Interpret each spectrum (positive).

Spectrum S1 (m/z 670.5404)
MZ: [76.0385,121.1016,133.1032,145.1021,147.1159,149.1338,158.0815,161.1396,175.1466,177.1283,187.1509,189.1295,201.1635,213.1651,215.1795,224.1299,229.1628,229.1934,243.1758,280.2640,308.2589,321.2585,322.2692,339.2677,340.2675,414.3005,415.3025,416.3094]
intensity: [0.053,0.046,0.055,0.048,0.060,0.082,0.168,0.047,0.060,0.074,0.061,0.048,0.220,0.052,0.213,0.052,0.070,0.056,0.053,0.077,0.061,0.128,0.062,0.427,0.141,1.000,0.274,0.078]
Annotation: Assigned ions: 414.3005 C26H40NO3+, 339.2677 C24H35O+, 215.1795 C16H23+, 201.1635 C15H21+. Tentatively CCCCCCCCCCCCCCCC(=O)OC1CCC2(C)C(CCC3C2CC(O)C2(C)C(C(C)CCC(=O)NCC(=O)O)CCC32)C1 or a related isomer (C42H73NO6, [M+H-H2O]+). Observed at 10.0 min.
Structure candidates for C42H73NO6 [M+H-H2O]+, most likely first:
- 0.54 CCCCCCCCCCCCCCCC(=O)OC1CCC2(C)C(CCC3C2CC(O)C2(C)C(C(C)CCC(=O)NCC(=O)O)CCC32)C1
- 0.46 something else

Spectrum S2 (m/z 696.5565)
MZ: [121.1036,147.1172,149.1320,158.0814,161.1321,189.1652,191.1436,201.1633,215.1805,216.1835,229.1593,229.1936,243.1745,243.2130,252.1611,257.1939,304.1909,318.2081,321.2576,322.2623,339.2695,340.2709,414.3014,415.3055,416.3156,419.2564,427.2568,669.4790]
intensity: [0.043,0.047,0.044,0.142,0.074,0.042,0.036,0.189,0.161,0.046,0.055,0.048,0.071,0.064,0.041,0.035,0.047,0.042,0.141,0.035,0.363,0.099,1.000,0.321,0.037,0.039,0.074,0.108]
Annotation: Fragment formulas: 414.3014 C26H40NO3+, 339.2695 C24H35O+, 201.1633 C15H21+. Best ion formula, uncertain: C44H74NO5+. Observed at 10.0 min.

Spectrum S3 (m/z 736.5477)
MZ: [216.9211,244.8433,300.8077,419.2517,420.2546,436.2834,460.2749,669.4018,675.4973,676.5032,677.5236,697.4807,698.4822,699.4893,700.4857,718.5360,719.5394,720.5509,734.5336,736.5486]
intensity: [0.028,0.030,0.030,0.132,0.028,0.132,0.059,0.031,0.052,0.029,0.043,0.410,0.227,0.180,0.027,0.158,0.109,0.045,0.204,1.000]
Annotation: Precursor loses H2O to 718.5360. Best ion formula, uncertain: C44H75NNaO6+. This scan alone may not settle the call. Observed at 10.1 min.

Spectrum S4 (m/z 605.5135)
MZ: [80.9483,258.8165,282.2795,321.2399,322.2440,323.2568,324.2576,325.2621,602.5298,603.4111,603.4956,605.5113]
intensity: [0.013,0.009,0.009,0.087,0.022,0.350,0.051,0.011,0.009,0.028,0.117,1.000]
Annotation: C36H70NaO5+; most likely C36H70O5 as [M+Na]+. No structure assigned. Likely class: Fatty Acyls. This ion alone may not settle the call. Observed at 10.2 min.

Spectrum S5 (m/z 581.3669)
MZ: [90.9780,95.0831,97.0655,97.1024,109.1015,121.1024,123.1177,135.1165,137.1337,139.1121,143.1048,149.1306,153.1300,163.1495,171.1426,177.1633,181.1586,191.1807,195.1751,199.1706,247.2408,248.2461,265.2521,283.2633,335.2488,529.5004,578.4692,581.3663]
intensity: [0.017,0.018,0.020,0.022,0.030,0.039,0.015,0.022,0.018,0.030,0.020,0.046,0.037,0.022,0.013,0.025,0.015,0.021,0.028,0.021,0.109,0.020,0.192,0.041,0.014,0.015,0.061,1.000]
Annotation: Fragments with one fitting formula: 139.1121 C9H15O+, 109.1015 C8H13+. Observed at 10.2 min.

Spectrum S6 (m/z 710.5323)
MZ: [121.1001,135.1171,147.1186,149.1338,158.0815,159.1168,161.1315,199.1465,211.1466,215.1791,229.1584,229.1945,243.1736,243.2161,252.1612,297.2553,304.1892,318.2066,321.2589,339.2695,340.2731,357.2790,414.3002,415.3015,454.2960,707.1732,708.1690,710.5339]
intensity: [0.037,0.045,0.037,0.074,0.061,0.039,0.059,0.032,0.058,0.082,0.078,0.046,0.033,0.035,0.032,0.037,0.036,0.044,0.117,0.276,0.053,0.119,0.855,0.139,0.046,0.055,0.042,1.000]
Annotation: C42H73NNaO6+; most likely C42H73NO6 as [M+Na]+. No structure assigned. This ion alone may not settle the call. Observed at 10.2 min.

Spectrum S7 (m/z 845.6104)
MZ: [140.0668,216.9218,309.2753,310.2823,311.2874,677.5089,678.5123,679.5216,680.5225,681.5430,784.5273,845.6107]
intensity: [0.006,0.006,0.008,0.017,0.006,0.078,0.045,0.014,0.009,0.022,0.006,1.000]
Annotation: Best ion formula, uncertain: C48H86NaO10+. This ion alone may not settle the call. Observed at 10.4 min.

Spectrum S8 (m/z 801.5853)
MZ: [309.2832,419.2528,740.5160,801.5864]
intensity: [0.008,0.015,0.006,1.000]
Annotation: Best ion formula, uncertain: C46H82NaO9+. This ion alone may not settle the call. Observed at 10.4 min.

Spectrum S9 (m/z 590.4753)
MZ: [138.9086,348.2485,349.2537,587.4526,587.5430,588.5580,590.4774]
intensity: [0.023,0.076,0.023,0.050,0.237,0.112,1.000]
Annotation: Best ion formula, uncertain: C34H65NNaO5+. Observed at 10.4 min.

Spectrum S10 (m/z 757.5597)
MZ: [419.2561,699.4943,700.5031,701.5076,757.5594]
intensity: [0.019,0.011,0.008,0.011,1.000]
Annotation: Best ion formula, uncertain: C44H78NaO8+. This ion alone may not settle the call. Observed at 10.5 min.

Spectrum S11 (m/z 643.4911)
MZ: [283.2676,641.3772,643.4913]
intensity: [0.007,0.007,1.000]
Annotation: Best ion formula, uncertain: C38H68NaO6+. This scan alone may not settle the call. Observed at 10.5 min.

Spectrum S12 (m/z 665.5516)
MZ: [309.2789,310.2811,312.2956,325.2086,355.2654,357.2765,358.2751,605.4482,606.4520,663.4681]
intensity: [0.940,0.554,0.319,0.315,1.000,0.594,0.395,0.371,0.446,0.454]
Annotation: Best ion formula, uncertain: C44H73O4+. Much of the strong signal is not assigned to this ion. Observed at 10.5 min.

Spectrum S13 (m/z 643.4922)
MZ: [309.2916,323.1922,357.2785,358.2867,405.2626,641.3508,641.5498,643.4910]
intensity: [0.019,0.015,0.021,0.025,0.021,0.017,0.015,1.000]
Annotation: Best ion formula, uncertain: C38H68NaO6+. Observed at 10.5 min.

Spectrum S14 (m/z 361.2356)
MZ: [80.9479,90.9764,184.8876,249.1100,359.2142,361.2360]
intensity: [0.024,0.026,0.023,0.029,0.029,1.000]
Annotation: Best ion formula, uncertain: C20H34NaO4+. Observed at 10.7 min.

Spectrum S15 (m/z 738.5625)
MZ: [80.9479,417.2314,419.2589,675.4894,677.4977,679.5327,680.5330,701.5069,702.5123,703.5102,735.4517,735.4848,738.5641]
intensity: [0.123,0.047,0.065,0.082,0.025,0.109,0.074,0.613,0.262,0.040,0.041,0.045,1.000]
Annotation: Best ion formula, uncertain: C44H77NNaO6+. This ion alone may not settle the call. Observed at 10.8 min.

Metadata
Organism: Homo sapiens
Instrument: maXis
Preparation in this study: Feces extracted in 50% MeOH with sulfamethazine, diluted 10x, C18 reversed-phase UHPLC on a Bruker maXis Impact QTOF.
This injection: clinical group: HIV infection with opioid and methamphetamine addiction; method: C18 RP-UHPLC, Bruker maXis Impact; treatment: with buffer; material: feces; extract: 50% methanol
Project: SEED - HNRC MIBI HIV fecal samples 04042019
Tags: CMI, SEED, HIV, fecal, Human
